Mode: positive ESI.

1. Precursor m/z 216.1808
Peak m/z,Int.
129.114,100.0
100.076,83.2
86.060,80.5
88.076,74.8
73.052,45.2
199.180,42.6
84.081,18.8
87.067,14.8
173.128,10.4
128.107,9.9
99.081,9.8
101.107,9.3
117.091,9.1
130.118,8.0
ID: Fragments with one fitting formula: 101.107 C5H13N2+. Tentative formulas, best first: C9H22N5O+, score 0.33. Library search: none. RT = 6.8 min

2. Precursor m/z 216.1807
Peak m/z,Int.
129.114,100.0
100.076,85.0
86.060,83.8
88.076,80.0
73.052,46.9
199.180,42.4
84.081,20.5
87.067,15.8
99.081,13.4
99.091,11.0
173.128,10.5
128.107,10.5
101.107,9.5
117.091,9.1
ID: Fragments with one fitting formula: 101.107 C5H13N2+, 99.091 C5H11N2+. Tentative formulas, best first: C9H22N5O+, score 0.34. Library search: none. RT = 6.8 min

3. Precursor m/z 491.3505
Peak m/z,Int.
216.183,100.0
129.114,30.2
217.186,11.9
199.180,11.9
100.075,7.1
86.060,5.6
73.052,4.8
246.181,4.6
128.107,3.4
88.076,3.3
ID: Fragments with one fitting formula: 86.060 C4H8NO+. Tentative formulas, best first: C25H51N2O5S+, score 0.09. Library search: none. RT = 6.8 min

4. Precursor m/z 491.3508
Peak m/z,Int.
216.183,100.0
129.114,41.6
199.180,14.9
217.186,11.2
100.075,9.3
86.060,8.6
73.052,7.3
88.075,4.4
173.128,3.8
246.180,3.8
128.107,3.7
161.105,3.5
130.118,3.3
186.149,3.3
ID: Fragments with one fitting formula: 86.060 C4H8NO+. Tentative formulas, best first: C25H51N2O5S+, score 0.09. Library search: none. RT = 6.9 min

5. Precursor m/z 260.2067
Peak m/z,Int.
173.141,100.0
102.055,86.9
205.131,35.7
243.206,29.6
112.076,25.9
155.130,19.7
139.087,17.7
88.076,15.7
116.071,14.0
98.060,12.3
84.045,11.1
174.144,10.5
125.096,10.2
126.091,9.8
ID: Fragments with one fitting formula: 88.076 C4H10NO+. Formula: undetermined. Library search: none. RT = 6.9 min

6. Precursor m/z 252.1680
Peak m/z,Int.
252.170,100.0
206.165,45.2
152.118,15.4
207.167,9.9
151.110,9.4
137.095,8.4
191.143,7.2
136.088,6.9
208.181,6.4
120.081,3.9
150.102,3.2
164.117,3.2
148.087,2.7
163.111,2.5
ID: Formula: undetermined. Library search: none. RT = 6.9 min

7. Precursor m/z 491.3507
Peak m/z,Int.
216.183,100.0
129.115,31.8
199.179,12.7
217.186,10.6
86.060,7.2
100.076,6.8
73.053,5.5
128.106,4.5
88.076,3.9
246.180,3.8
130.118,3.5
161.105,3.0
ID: Fragments with one fitting formula: 86.060 C4H8NO+. Tentative formulas, best first: C25H51N2O5S+, score 0.10. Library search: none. RT = 6.9 min

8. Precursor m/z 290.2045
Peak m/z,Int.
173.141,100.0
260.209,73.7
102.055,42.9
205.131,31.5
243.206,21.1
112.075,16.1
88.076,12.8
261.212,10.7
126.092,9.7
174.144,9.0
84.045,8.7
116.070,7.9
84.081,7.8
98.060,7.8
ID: Likely formula C13H27N3O4 ([M+H]+, ion C13H28N3O4+). RT = 6.9 min.
Peaks:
- 126.092 C7H12NO+
- 116.070 C5H10NO2+
- 112.075 C6H10NO+
- 102.055 C4H8NO2+
- 98.060 C5H8NO+
- 88.076 C4H10NO+
- 84.081 C5H10N+
- 84.045 C4H6NO+

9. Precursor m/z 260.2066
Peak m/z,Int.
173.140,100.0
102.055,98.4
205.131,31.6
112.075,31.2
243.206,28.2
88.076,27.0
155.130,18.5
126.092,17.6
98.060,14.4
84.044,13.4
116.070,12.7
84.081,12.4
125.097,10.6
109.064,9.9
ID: Fragments with one fitting formula: 88.076 C4H10NO+, 84.081 C5H10N+. Formula: undetermined. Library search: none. RT = 6.9 min

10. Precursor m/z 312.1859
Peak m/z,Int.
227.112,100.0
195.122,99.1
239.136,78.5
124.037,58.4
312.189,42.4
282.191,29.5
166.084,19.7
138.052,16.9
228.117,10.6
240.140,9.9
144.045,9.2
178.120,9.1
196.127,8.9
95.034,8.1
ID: Likely formula C13H27N3O4 ([M+Na]+, ion C13H27N3NaO4+). This ion alone may not settle the call. RT = 6.9 min.
Peaks:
- 312.189 C13H27N3NaO4+ (precursor)
- 239.136 C10H20N2NaO3+
- 166.084 C7H13NNaO2+
- 144.045 C9H6NO+
- 95.034 C2H7O4+

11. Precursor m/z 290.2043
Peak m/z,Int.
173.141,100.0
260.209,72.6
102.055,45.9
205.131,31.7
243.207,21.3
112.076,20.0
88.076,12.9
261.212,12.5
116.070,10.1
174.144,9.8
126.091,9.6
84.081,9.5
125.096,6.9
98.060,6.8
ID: Likely formula C13H27N3O4 ([M+H]+, ion C13H28N3O4+). RT = 6.9 min.
Peaks:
- 126.091 C7H12NO+
- 125.096 C8H13O+
- 116.070 C5H10NO2+
- 112.076 C6H10NO+
- 102.055 C4H8NO2+
- 98.060 C5H8NO+
- 88.076 C4H10NO+
- 84.081 C5H10N+

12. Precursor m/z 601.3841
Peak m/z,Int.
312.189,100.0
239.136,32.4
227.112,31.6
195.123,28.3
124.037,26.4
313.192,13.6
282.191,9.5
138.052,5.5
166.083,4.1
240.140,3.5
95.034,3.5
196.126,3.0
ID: Best ion formula, uncertain: C26H54N6NaO8+. RT = 6.9 min.
Peaks:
- 138.052 C5H9NNaO2+

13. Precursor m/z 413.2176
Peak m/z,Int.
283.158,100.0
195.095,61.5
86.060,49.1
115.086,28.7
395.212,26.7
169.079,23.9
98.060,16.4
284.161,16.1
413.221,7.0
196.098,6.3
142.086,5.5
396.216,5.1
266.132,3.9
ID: Fragments with one fitting formula: 115.086 C5H11N2O+, 86.060 C4H8NO+. Formula: undetermined. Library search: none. RT = 7.0 min

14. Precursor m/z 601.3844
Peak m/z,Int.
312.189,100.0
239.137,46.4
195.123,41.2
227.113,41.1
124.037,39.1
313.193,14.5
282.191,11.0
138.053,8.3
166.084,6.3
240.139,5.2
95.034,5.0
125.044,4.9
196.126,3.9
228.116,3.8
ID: Best ion formula, uncertain: C26H54N6NaO8+. RT = 7.0 min.
Peaks:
- 166.084 C7H13NNaO2+
- 138.053 C5H9NNaO2+
- 124.037 C4H7NNaO2+

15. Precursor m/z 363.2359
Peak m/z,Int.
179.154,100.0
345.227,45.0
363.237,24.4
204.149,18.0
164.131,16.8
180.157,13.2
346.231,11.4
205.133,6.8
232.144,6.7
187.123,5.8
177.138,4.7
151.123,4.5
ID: Best ion formula, uncertain: C19H31N4O3+. RT = 7.0 min.
Peaks:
- 363.237 C19H31N4O3+ (precursor)
- 345.227 C19H29N4O2+
- 232.144 C13H18N3O+
- 205.133 C12H17N2O+
- 204.149 C12H18N3+
- 187.123 C12H15N2+
- 179.154 C11H19N2+
- 177.138 C11H17N2+
- 151.123 C9H15N2+

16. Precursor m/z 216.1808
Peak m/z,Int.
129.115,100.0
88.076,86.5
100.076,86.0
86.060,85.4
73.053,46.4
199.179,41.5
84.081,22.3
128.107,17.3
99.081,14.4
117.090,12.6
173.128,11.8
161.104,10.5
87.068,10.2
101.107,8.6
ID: Fragments with one fitting formula: 101.107 C5H13N2+. Tentative formulas, best first: C9H22N5O+, score 0.10. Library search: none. RT = 7.0 min

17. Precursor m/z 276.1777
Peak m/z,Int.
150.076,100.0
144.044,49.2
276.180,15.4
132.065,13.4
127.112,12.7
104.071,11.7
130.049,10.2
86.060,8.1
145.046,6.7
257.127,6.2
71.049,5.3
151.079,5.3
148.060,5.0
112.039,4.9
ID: Best ion formula, uncertain: C13H26NO5+. A better scan would help confirm this. RT = 7.0 min.
Peaks:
- 276.180 C13H26NO5+ (precursor)
- 150.076 C5H12NO4+
- 148.060 C5H10NO4+
- 132.065 C5H10NO3+
- 130.049 C5H8NO3+
- 127.112 C8H15O+
- 112.039 C5H6NO2+
- 104.071 C4H10NO2+
- 86.060 C4H8NO+
- 71.049 C4H7O+

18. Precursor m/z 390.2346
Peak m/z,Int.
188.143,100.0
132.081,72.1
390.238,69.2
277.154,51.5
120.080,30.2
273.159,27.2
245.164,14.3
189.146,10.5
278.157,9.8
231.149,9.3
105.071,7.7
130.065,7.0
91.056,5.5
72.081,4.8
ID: Best ion formula, uncertain: C21H32N3O4+. RT = 7.0 min.
Peaks:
- 390.238 C21H32N3O4+ (precursor)
- 277.154 C15H21N2O3+
- 273.159 C16H21N2O2+
- 245.164 C15H21N2O+
- 231.149 C14H19N2O+
- 188.143 C13H18N+
- 132.081 C9H10N+
- 130.065 C9H8N+
- 120.080 C8H10N+
- 105.071 C8H9+
- 72.081 C4H10N+

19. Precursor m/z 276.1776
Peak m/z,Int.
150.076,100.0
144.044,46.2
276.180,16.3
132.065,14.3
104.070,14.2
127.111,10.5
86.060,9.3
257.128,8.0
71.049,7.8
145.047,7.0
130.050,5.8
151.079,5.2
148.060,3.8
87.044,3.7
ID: Best ion formula, uncertain: C13H26NO5+. A better scan would help confirm this. RT = 7.0 min.
Peaks:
- 276.180 C13H26NO5+ (precursor)
- 150.076 C5H12NO4+
- 132.065 C5H10NO3+
- 130.050 C5H8NO3+
- 127.111 C8H15O+
- 104.070 C4H10NO2+
- 86.060 C4H8NO+
- 71.049 C4H7O+

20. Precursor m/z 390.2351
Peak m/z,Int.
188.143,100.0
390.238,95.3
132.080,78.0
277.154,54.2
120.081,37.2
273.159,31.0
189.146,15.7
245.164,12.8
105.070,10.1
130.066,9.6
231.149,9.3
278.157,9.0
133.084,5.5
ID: Best ion formula, uncertain: C21H32N3O4+. RT = 7.0 min.
Peaks:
- 390.238 C21H32N3O4+ (precursor)
- 277.154 C15H21N2O3+
- 273.159 C16H21N2O2+
- 245.164 C15H21N2O+
- 231.149 C14H19N2O+
- 188.143 C13H18N+
- 132.080 C9H10N+
- 130.066 C9H8N+
- 120.081 C8H10N+
- 105.070 C8H9+

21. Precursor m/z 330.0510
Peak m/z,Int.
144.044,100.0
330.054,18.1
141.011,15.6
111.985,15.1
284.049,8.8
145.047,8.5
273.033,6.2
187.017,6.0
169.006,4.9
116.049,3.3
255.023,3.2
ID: Likely Indolokine A3, O=C(O)CNC(=O)c1csc(C(=O)c2c[nH]c3ccccc23)n1 (C15H11N3O4S, [M+H]+). Likely class: Carboxylic acids and derivatives. RT = 7.1 min.
Chance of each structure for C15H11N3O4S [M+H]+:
- 0.79 Indolokine A3, O=C(O)CNC(=O)c1csc(C(=O)c2c[nH]c3ccccc23)n1
- 0.21 not listed
Peaks:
- 330.054 C15H12N3O4S+ (precursor)
- 284.049 C14H10N3O2S+
- 273.033 C13H9N2O3S+
- 169.006 C6H5N2O2S+
- 144.044 C9H6NO+ from *C(=O)c1c[nH]c2ccccc12
- 141.011 C5H5N2OS+
- 111.985 C4H2NOS+

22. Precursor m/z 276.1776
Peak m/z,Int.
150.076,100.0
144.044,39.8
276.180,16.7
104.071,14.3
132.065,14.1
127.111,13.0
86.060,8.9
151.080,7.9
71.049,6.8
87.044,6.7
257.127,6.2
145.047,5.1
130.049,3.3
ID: Best ion formula, uncertain: C13H26NO5+. A better scan would help confirm this. RT = 7.1 min.
Peaks:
- 276.180 C13H26NO5+ (precursor)
- 150.076 C5H12NO4+
- 132.065 C5H10NO3+
- 127.111 C8H15O+
- 104.071 C4H10NO2+
- 87.044 C4H7O2+
- 86.060 C4H8NO+
- 71.049 C4H7O+

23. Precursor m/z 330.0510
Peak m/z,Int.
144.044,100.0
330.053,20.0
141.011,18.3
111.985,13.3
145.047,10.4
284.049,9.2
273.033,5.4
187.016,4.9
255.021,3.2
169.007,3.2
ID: Likely Indolokine A3, O=C(O)CNC(=O)c1csc(C(=O)c2c[nH]c3ccccc23)n1 (C15H11N3O4S, [M+H]+). Likely class: Carboxylic acids and derivatives. RT = 7.1 min.
Chance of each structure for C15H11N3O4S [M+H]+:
- 0.79 Indolokine A3, O=C(O)CNC(=O)c1csc(C(=O)c2c[nH]c3ccccc23)n1
- 0.21 not listed
Peaks:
- 330.053 C15H12N3O4S+ (precursor)
- 284.049 C14H10N3O2S+
- 273.033 C13H9N2O3S+
- 144.044 C9H6NO+ from *C(=O)c1c[nH]c2ccccc12
- 141.011 C5H5N2OS+
- 111.985 C4H2NOS+

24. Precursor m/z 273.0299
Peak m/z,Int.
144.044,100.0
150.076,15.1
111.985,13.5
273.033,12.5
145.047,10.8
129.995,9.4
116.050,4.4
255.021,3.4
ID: Likely Indolokine A5, O=C(O)c1csc(C(=O)c2c[nH]c3ccccc23)n1 (C13H8N2O3S, [M+H]+). Likely class: Indoles and derivatives. RT = 7.1 min.
Chance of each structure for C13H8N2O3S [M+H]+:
- 0.73 Indolokine A5, O=C(O)c1csc(C(=O)c2c[nH]c3ccccc23)n1
- 0.03 1H-indole-3-carbonyl 1,3-thiazole-4-carboxylate, O=C(OC(=O)c1c[nH]c2ccccc12)c1cscn1
- 0.24 not listed
Peaks:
- 273.033 C13H9N2O3S+ (precursor)
- 144.044 C9H6NO+ from *C(=O)c1c[nH]c2ccccc12
- 129.995 C4H4NO2S+ from *c1nc(C(=O)O)cs1
- 116.050 C8H6N+ from *c1c[nH]c2ccccc12
- 111.985 C4H2NOS+

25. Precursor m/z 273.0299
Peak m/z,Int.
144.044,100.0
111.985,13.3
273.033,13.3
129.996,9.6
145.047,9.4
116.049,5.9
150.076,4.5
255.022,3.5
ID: Likely Indolokine A5, O=C(O)c1csc(C(=O)c2c[nH]c3ccccc23)n1 (C13H8N2O3S, [M+H]+). Likely class: Indoles and derivatives. RT = 7.1 min.
Chance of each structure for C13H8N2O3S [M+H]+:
- 0.74 Indolokine A5, O=C(O)c1csc(C(=O)c2c[nH]c3ccccc23)n1
- 0.03 1H-indole-3-carbonyl 1,3-thiazole-4-carboxylate, O=C(OC(=O)c1c[nH]c2ccccc12)c1cscn1
- 0.23 not listed
Peaks:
- 273.033 C13H9N2O3S+ (precursor)
- 144.044 C9H6NO+ from *C(=O)c1c[nH]c2ccccc12
- 129.996 C4H4NO2S+ from *c1nc(C(=O)O)cs1
- 116.049 C8H6N+ from *c1c[nH]c2ccccc12
- 111.985 C4H2NOS+

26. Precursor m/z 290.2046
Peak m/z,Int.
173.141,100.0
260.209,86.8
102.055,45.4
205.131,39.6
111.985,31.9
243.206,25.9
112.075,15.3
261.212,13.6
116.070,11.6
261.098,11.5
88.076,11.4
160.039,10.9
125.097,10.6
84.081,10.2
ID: Likely formula C13H27N3O4 ([M+H]+, ion C13H28N3O4+). RT = 7.1 min.
Peaks:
- 125.097 C8H13O+
- 116.070 C5H10NO2+
- 112.075 C6H10NO+
- 102.055 C4H8NO2+
- 88.076 C4H10NO+
- 84.081 C5H10N+

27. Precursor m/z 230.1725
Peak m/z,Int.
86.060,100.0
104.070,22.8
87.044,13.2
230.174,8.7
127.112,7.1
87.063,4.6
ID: Tentatively Gly-C10:0, CCCCCCCCCC(=O)NCC(=O)O or a related isomer (C12H23NO3, [M+H]+). Likely class: Carboxylic acids and derivatives. RT = 7.2 min.
Chance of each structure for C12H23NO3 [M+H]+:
- 0.23 GABA-C8:0, CCCCCCCC(=O)NCCCC(=O)O
- 0.04 Gly-C10:0, CCCCCCCCCC(=O)NCC(=O)O
- 0.73 not listed
Peaks:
- 230.174 C12H24NO3+ (precursor)
- 127.112 C8H15O+
- 104.070 C4H10NO2+
- 87.044 C4H7O2+
- 86.060 C4H8NO+

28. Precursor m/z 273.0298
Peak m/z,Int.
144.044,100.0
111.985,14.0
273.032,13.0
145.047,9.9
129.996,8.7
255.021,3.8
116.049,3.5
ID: Likely Indolokine A5, O=C(O)c1csc(C(=O)c2c[nH]c3ccccc23)n1 (C13H8N2O3S, [M+H]+). Likely class: Indoles and derivatives. RT = 7.2 min.
Chance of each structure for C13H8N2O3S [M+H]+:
- 0.74 Indolokine A5, O=C(O)c1csc(C(=O)c2c[nH]c3ccccc23)n1
- 0.03 1H-indole-3-carbonyl 1,3-thiazole-4-carboxylate, O=C(OC(=O)c1c[nH]c2ccccc12)c1cscn1
- 0.23 not listed
Peaks:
- 273.032 C13H9N2O3S+ (precursor)
- 144.044 C9H6NO+ from *C(=O)c1c[nH]c2ccccc12
- 129.996 C4H4NO2S+ from *c1nc(C(=O)O)cs1
- 111.985 C4H2NOS+

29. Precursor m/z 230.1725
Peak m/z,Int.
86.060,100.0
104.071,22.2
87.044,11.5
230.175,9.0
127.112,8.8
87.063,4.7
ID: Likely formula C12H23NO3 ([M+H]+, ion C12H24NO3+). Likely class: Carboxylic acids and derivatives. RT = 7.2 min.
Peaks:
- 230.175 C12H24NO3+ (precursor)
- 127.112 C8H15O+
- 104.071 C4H10NO2+
- 87.044 C4H7O2+
- 86.060 C4H8NO+

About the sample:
Organism: Burkholderia
MS platform: impact
Strain: Burkholderia cenocepacia K56-2
Medium: LB
Extract: ethyl acetate
Time: 48 h
Title: Burkholderia trimethoprim LB
